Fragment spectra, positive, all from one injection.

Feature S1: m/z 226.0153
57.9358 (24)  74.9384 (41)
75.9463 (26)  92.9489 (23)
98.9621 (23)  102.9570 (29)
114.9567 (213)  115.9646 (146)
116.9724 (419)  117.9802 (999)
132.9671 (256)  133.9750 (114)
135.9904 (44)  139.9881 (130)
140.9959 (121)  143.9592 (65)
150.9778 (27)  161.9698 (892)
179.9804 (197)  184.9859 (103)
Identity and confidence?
Likely inorganic or metal-containing ion. Observed at 419 s.

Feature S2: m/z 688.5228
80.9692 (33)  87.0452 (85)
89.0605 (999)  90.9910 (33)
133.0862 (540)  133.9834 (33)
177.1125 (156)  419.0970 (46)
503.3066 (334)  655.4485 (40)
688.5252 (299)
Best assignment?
Likely formula C34H70O12 ([M+NH4]+, ion C34H74NO12+). Class: Organooxygen compounds. Observed at 450 s.
Peaks: m/z 87.0452 C4H7O2+; m/z 89.0605 C4H9O2+; m/z 133.0862 C6H13O3+; m/z 177.1125 C8H17O4+; m/z 503.3066 C22H47O12+; m/z 688.5252 C34H74NO12+ precursor
Structure candidates for C34H70O12 [M+NH4]+, most likely first: CCCCCCCCCCCCOCCOCCOCCOCCOCCOCCOCCOCCOCCOCCOCCO (0.19); CCCCCCCCCCC(C)OCCOCCOCCOCCOCCOCCOCCOCCOCCOCCOCCO (in silico) (0.04); none of these (0.77)

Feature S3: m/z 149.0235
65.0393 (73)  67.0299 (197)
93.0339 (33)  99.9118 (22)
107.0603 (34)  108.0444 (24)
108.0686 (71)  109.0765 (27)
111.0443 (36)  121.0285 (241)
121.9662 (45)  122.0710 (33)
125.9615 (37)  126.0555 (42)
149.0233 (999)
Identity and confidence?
Composition C8H5O3+; not identified further. Observed at 293 s.

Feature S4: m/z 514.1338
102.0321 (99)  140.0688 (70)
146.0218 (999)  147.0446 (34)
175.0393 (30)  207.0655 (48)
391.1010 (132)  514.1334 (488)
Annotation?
Likely formula C23H25NO11 ([M+Na]+, ion C23H25NNaO11+). Another ion of the same compound would help confirm this. Observed at 67 s.
Peaks: m/z 102.0321 C5H5NNa+; m/z 140.0688 C5H11NNaO2+; m/z 146.0218 C6H5NNaO2+; m/z 207.0655 C11H11O4+; m/z 391.1010 C17H20NaO9+; m/z 514.1334 C23H25NNaO11+ precursor

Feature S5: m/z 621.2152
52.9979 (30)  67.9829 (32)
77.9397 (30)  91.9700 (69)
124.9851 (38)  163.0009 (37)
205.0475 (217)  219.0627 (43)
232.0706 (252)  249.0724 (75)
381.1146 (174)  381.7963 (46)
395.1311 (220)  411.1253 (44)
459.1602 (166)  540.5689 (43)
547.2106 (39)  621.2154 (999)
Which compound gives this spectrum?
Likely formula C28H38O14 ([M+Na]+, ion C28H38NaO14+). Another ion of the same compound would help confirm this. Observed at 85 s.
Peaks: m/z 124.9851 C3H2NaO4+; m/z 163.0009 C6H4NaO4+; m/z 205.0475 C9H10NaO4+; m/z 219.0627 C10H12NaO4+; m/z 232.0706 C11H13NaO4+•; m/z 395.1311 C17H24NaO9+; m/z 411.1253 C17H24NaO10+; m/z 621.2154 C28H38NaO14+ precursor

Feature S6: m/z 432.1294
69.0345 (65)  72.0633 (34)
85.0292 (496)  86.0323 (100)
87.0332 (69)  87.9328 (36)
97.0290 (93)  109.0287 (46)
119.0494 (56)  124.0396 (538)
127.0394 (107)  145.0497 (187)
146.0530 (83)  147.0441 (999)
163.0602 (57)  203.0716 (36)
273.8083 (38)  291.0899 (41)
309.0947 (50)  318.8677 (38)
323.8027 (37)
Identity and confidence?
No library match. No confident formula. Low-mass fragments fit 127.0394 C6H7O3+, 124.0396 C6H6NO2+, 97.0290 C5H5O2+, 85.0292 C4H5O2+. Observed at 61 s.

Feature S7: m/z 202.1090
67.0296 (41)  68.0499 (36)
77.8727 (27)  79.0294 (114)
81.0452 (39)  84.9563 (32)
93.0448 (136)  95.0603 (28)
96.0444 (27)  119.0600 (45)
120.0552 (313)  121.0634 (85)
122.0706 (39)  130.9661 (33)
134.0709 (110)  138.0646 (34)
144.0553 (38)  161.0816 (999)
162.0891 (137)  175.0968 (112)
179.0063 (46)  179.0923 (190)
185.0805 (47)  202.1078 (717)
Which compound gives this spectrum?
Composition C10H12N5+; not identified further. This scan alone may not settle the call. Observed at 447 s.
Peaks: m/z 67.0296 C3H3N2+; m/z 79.0294 C4H3N2+; m/z 93.0448 C5H5N2+; m/z 119.0600 C7H7N2+; m/z 120.0552 C6H6N3+; m/z 134.0709 C7H8N3+; m/z 161.0816 C8H9N4+; m/z 202.1078 C10H12N5+ precursor

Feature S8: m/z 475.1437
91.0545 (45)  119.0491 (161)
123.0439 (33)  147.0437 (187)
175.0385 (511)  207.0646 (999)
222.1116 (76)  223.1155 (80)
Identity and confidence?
Composition C20H27O13+; not identified further. Observed at 74 s.

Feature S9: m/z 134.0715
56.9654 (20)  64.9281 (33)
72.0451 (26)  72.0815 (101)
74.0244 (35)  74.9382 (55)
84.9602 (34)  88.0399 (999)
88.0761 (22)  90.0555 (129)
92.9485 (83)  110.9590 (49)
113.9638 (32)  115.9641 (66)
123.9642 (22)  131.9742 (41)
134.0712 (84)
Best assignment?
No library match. No confident formula. Observed at 13 s.

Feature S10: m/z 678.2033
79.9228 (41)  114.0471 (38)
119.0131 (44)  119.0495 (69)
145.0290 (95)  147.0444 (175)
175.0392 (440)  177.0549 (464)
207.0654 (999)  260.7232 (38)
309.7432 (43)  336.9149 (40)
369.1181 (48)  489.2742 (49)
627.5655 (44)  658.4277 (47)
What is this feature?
Tentative composition C31H36NO16+. Observed at 100 s.
Peaks: m/z 119.0495 C8H7O+; m/z 145.0290 C9H5O2+; m/z 147.0444 C9H7O2+; m/z 175.0392 C10H7O3+; m/z 177.0549 C10H9O3+; m/z 207.0654 C11H11O4+; m/z 369.1181 C17H21O9+

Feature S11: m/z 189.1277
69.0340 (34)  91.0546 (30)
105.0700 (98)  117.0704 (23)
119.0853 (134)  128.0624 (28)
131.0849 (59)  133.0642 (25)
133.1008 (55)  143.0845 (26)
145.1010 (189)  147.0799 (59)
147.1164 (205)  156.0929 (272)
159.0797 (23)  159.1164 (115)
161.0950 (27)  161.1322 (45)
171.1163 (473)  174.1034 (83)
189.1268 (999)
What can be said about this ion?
Composition C13H17O+; not identified further. This scan alone may not settle the call. Observed at 69 s.
Peaks: m/z 69.0340 C4H5O+; m/z 91.0546 C7H7+; m/z 105.0700 C8H9+; m/z 117.0704 C9H9+; m/z 119.0853 C9H11+; m/z 131.0849 C10H11+; m/z 133.0642 C9H9O+; m/z 133.1008 C10H13+; m/z 145.1010 C11H13+; m/z 147.0799 C10H11O+; m/z 147.1164 C11H15+; m/z 156.0929 C12H12+•; m/z 159.1164 C12H15+; m/z 161.1322 C12H17+; m/z 171.1163 C13H15+; m/z 174.1034 C12H14O+•; m/z 189.1268 C13H17O+ precursor

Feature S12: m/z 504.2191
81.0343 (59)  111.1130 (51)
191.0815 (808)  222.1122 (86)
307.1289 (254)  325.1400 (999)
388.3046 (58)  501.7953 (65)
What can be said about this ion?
Tentative composition C21H34N3O11+. Another ion of the same compound would help confirm this. Observed at 64 s.
Peaks: m/z 81.0343 C5H5O+; m/z 191.0815 C10H11N2O2+; m/z 222.1122 C12H16NO3+; m/z 307.1289 C15H19N2O5+; m/z 325.1400 C15H21N2O6+

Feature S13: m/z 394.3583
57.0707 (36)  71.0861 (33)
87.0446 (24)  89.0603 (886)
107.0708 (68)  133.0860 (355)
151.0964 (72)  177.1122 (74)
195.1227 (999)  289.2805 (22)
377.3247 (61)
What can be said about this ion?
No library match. No confident formula. Low-mass fragments fit 107.0708 C4H11O3+, 89.0603 C4H9O2+. Observed at 419 s.

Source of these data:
Sample origin: Solanum tuberosum
MS platform: Orbitrap
Study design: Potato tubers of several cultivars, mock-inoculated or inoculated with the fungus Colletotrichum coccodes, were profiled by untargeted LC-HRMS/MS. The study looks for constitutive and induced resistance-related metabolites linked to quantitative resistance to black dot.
Material: tuber skin (periderm)
Extract: methanol with 1% acetic acid
Keywords: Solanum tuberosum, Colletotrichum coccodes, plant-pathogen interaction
